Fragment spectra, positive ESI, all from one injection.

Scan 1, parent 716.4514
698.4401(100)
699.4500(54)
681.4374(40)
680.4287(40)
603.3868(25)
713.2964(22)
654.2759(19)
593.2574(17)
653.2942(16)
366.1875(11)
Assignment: Losses from the precursor: H2O to 698.4401, 2 H2O to 680.4287. Formula candidates: C39H67NNaO7S+ 0.71. The first would be C39H67NO7S as [M+Na]+. Observed at 360 s.

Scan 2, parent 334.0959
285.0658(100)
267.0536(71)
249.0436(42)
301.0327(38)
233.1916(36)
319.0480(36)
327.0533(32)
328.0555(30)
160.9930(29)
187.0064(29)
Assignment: Formula candidates: C13H20NO7S+ 0.11. Observed at 363 s.

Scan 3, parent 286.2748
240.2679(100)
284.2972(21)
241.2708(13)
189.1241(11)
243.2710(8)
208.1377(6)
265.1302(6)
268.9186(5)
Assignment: Formula candidates: C17H36NO2+ 0.38. Observed at 375 s.

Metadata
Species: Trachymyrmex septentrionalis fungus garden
MS platform: maXis
This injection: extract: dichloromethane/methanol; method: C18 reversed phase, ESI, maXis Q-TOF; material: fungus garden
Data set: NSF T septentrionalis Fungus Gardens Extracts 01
